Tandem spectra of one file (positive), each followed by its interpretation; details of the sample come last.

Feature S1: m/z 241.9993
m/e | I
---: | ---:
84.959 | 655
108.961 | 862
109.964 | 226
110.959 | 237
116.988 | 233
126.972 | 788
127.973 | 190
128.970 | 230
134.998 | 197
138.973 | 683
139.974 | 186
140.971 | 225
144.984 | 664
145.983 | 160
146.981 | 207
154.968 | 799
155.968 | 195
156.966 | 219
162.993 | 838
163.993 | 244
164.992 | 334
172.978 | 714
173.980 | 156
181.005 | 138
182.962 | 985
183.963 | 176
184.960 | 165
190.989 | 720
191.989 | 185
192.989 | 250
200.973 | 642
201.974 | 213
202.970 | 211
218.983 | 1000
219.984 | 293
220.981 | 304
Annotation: Likely inorganic or metal-containing ion. Eluted at 0.2 min.

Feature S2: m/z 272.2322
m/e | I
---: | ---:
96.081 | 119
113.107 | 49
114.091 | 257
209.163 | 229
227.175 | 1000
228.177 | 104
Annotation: Precursor loses C2H7N to 227.175. Fragments with one fitting formula: 96.081 C6H10N+. Eluted at 1.3 min.

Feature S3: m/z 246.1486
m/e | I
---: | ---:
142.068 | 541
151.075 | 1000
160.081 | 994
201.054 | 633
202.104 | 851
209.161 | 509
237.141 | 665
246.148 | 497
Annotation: Best ion formula, uncertain: C15H20NO2+. Much of the strong signal is not assigned to this ion. Eluted at 1.8 min.

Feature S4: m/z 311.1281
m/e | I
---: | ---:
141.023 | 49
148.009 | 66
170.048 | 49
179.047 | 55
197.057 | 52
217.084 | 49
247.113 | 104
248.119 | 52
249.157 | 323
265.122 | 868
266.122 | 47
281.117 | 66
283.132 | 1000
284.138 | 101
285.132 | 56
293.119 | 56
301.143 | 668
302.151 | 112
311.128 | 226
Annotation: Best ion formula, uncertain: C19H19O4+. Eluted at 1.8 min.
Peak assignments: 265.122 C18H17O2+ (loss of CH2O2); 281.117 C18H17O3+ (loss of CH2O); 283.132 C18H19O3+ (loss of CO); 311.128 precursor

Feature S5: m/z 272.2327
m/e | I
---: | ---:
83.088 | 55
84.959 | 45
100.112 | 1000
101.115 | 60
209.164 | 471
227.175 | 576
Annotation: Precursor loses C2H7N to 227.175. Fragments with one fitting formula: 100.112 C6H14N+. Tentative formulas, best first: C14H30N3O2+ (78% of fragment height). Eluted at 1.9 min.

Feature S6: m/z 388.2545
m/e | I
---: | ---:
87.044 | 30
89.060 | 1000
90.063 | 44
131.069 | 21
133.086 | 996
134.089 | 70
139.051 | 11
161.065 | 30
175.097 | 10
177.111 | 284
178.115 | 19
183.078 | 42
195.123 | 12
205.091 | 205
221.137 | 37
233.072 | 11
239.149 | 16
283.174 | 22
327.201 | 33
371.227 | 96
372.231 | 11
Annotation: [M+NH4]+ of C16H34O9, probably Octaethylene glycol, OCCOCCOCCOCCOCCOCCOCCOCCO. Likely class: Organooxygen compounds. Eluted at 3.0 min.
Peak assignments: 89.060 C4H9O2+ from *CCOCCO; 133.086 C6H13O3+ from *CCOCCOCCO; 177.111 C8H17O4+ from *CCOCCOCCOCCO; 371.227 C16H35O9+ (loss of NH3)
Chance of each structure for C16H34O9 [M+NH4]+: Octaethylene glycol, OCCOCCOCCOCCOCCOCCOCCOCCO, p=0.89; something else, p=0.11

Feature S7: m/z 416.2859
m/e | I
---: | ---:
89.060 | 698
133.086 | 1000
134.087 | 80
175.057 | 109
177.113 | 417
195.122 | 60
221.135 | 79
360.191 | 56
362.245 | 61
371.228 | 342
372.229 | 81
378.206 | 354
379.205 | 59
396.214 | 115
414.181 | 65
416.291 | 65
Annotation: Ion C18H42NO9+, likely [M+NH4]+ of C18H38O9; structure open. Likely class: Organooxygen compounds. Eluted at 3.0 min.
Peak assignments: 89.060 C4H9O2+; 133.086 C6H13O3+; 177.113 C8H17O4+; 195.122 C8H19O5+; 371.228 C16H35O9+ (loss of C2H7N)
Chance of each structure for C18H38O9 [M+NH4]+: 3,6,9,12,15,18,21,24-octaoxahexacosan-1-ol, CCOCCOCCOCCOCCOCCOCCOCCOCCO, p=0.41; something else, p=0.59

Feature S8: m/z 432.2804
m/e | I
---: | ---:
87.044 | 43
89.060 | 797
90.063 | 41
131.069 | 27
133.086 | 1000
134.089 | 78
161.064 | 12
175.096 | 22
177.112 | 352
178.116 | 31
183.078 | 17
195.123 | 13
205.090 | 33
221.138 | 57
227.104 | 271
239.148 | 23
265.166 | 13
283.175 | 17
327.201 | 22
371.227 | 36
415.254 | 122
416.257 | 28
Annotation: [M+NH4]+ of C18H38O10, probably Nonaethylene glycol, OCCOCCOCCOCCOCCOCCOCCOCCOCCO. Eluted at 3.1 min.
Peak assignments: 87.044 C4H7O2+; 89.060 C4H9O2+ from *CCOCCO; 133.086 C6H13O3+ from *CCOCCOCCO; 177.112 C8H17O4+ from *CCOCCOCCOCCO; 221.138 C10H21O5+ from *CCOCCOCCOCCOCCO; 415.254 C18H39O10+ (loss of NH3)
Chance of each structure for C18H38O10 [M+NH4]+: Nonaethylene glycol, OCCOCCOCCOCCOCCOCCOCCOCCOCCO, p=0.86; something else, p=0.14

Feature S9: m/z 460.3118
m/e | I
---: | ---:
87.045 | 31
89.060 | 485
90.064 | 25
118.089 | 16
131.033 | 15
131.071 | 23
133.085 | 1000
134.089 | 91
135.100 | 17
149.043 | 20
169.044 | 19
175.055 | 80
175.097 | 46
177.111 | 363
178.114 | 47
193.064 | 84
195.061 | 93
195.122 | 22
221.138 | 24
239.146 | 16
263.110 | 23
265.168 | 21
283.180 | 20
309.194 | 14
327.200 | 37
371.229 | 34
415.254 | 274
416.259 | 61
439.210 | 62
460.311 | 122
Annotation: Tentatively PEG-10EO, CCOCCOCCOCCOCCOCCOCCOCCOCCOCCO (C20H42O10, [M+NH4]+). Likely class: Organooxygen compounds. Eluted at 3.1 min.
Peak assignments: 89.060 C4H9O2+; 133.085 C6H13O3+; 175.097 C8H15O4+; 177.111 C8H17O4+; 415.254 C18H39O10+ (loss of C2H7N); 460.311 precursor
Chance of each structure for C20H42O10 [M+NH4]+: PEG-10EO, CCOCCOCCOCCOCCOCCOCCOCCOCCOCCO, p=0.53; something else, p=0.47

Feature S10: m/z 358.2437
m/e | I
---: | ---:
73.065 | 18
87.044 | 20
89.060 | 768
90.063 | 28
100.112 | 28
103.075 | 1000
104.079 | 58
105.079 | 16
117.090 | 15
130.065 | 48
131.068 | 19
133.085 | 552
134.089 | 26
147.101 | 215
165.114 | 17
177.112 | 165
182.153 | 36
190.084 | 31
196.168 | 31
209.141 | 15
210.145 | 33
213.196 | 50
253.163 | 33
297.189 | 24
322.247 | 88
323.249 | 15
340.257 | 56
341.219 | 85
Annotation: [M+NH4]+ of C15H32O8, probably COCCOCCOCCOCCOCCOCCOCCO. Likely class: Organooxygen compounds. Eluted at 3.1 min.
Peak assignments: 89.060 C4H9O2+; 103.075 C5H11O2+ from *CCOCCOC; 133.085 C6H13O3+; 147.101 C7H15O3+ from *CCOCCOCCOC; 177.112 C8H17O4+
Chance of each structure for C15H32O8 [M+NH4]+: COCCOCCOCCOCCOCCOCCOCCO, p=0.75; something else, p=0.25

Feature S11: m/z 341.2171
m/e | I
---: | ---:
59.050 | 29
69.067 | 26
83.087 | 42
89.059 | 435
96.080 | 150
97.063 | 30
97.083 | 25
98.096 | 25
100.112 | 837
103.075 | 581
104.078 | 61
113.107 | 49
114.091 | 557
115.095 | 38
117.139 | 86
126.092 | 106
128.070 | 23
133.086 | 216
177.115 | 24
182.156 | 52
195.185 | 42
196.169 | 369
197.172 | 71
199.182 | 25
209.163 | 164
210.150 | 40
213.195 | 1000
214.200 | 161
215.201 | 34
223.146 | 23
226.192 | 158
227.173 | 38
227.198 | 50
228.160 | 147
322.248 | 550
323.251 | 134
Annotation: Best ion formula, uncertain: C15H33O8+. Much of the strong signal is not assigned to this ion. Eluted at 3.1 min.

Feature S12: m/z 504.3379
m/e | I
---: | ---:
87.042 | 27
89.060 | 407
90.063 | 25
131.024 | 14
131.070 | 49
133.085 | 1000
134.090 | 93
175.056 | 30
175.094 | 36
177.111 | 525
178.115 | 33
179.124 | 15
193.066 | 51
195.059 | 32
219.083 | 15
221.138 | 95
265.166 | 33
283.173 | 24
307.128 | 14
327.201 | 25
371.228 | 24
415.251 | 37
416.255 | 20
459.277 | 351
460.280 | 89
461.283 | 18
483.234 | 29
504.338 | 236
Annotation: Tentatively CCOCCOCCOCCOCCOCCOCCOCCOCCOCCOCCO (C22H46O11, [M+NH4]+). Likely class: Organooxygen compounds. Eluted at 3.2 min.
Peak assignments: 89.060 C4H9O2+; 131.070 C6H11O3+; 133.085 C6H13O3+; 177.111 C8H17O4+; 221.138 C10H21O5+; 504.338 precursor
Chance of each structure for C22H46O11 [M+NH4]+: CCOCCOCCOCCOCCOCCOCCOCCOCCOCCOCCO, p=0.62; OCCOCCOCCOCCOCCCCOCCOCCOCCOCCOCCO, p=0.03; something else, p=0.35

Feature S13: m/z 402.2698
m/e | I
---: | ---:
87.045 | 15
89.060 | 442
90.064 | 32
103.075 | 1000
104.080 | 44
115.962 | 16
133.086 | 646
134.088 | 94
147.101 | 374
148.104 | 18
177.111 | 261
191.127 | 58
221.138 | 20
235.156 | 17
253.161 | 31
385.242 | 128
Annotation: [M+NH4]+ of C17H36O9, probably COCCOCCOCCOCCOCCOCCOCCOCCO. Likely class: Organooxygen compounds. Eluted at 3.3 min.
Peak assignments: 89.060 C4H9O2+; 103.075 C5H11O2+ from *CCOCCOC; 133.086 C6H13O3+; 147.101 C7H15O3+ from *CCOCCOCCOC; 177.111 C8H17O4+; 191.127 C9H19O4+ from *CCOCCOCCOCCOC; 385.242 C17H37O9+ (loss of NH3)
Chance of each structure for C17H36O9 [M+NH4]+: COCCOCCOCCOCCOCCOCCOCCOCCO, p=0.77; something else, p=0.23

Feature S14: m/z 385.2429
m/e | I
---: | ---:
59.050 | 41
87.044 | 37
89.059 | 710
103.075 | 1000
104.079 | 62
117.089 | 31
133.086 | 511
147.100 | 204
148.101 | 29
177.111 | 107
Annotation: Tentatively COCCOCCOCCOCCOCCOCCOCCOCCO (C17H36O9, [M+H]+). Likely class: Organooxygen compounds. Eluted at 3.3 min.
Peak assignments: 59.050 C3H7O+; 89.059 C4H9O2+; 103.075 C5H11O2+; 133.086 C6H13O3+; 177.111 C8H17O4+
Chance of each structure for C17H36O9 [M+H]+: COCCOCCOCCOCCOCCOCCOCCOCCO, p=0.67; something else, p=0.33

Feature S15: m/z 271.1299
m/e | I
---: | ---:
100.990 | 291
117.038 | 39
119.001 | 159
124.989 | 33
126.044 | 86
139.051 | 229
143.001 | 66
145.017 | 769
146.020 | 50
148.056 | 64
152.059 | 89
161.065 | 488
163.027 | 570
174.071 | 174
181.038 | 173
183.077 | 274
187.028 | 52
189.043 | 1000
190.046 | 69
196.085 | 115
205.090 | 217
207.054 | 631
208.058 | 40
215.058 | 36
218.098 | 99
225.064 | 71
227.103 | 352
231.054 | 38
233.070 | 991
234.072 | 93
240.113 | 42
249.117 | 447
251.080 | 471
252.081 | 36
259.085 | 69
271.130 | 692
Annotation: Likely calcium adduct ion: CaC9H24N2O3Na+. Eluted at 3.3 min.

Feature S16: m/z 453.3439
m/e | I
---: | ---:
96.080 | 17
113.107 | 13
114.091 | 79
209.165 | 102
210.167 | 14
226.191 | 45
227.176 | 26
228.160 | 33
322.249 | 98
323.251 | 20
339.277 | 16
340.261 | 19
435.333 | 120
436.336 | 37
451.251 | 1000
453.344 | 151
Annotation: Best ion formula, uncertain: C24H45N4O4+. Much of the strong signal is not assigned to this ion. Eluted at 3.4 min.

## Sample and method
Source given for the study: Marine Sediment
Acquired on: impact
Extract: 50% methanol
Material: marine reef sediment
Method: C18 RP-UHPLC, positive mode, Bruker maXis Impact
Dataset: SEED Sediment Samples Dec 2018
